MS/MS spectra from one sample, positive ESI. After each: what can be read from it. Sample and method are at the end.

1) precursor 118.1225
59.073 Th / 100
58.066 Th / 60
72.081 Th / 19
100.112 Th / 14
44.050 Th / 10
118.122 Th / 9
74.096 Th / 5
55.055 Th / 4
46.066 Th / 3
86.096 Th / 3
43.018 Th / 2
[M+H]+ of C6H15NO, probably N,N-Diethylethanolamine, CCN(CC)CCO. Class: Organonitrogen compounds. (p = 0.80). tR 1723 s.
Structure candidates for C6H15NO [M+H]+, most likely first: N,N-Diethylethanolamine, CCN(CC)CCO 80%; not listed 20%
Annotated peaks: 44.050 = C2H6N+; 58.066 = C3H8N+; 72.081 = C4H10N+; 74.096 = C4H12N+; 100.112 = C6H14N+; 118.122 = C6H16NO+ (precursor)

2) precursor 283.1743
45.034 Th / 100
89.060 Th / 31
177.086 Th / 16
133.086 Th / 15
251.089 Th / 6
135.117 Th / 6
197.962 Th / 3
Tentatively Hexaethylene glycol, OCCOCCOCCOCCOCCOCCO (C12H26O7, [M+H]+). Class: Organooxygen compounds. (p = 0.69). tR 1712 s.
Structure candidates for C12H26O7 [M+H]+, most likely first: Hexaethylene glycol, OCCOCCOCCOCCOCCOCCO 69%; not listed 31%
Annotated peaks: 45.034 = C2H5O+; 89.060 = C4H9O2+; 133.086 = C6H13O3+; 135.117 = C10H15+

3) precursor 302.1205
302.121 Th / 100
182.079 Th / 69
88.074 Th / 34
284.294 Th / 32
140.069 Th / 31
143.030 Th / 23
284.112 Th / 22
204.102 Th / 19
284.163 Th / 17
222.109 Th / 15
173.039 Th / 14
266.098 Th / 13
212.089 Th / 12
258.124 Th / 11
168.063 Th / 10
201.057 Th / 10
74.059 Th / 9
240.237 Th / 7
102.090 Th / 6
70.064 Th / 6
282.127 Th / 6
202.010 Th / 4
C11H21NNaO7+; most likely C11H21NO7 as [M+Na]+. No structure assigned. (p = 0.73). tR 1722 s.
Structure candidates for C11H21NO7 [M+Na]+, most likely first: CC(C)C(N)C(=O)OC(C=O)C(O)C(O)C(O)CO 4%; CC(C)C(NC(C=O)C(O)C(O)C(O)CO)C(=O)O 4%; CC(C)C(N)C(=O)C(=O)C(O)C(O)C(O)C(O)CO 4%; CC(C)C(N)C(=O)OC1C(O)OC(CO)C(O)C1O 4%; not listed 84%
Annotated peaks: 140.069 = C5H11NNaO2+; 168.063 = C6H11NNaO3+; 182.079 = C7H13NNaO3+; 212.089 = C8H15NNaO4+; 222.109 = C10H17NNaO3+; 284.112 = C11H19NNaO6+; 302.121 = C11H21NNaO7+ (precursor)

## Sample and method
Species: Homo sapiens
Acquired on: 6545 Q-TOF LC/MS
Dose: 5 uL injection
Dataset: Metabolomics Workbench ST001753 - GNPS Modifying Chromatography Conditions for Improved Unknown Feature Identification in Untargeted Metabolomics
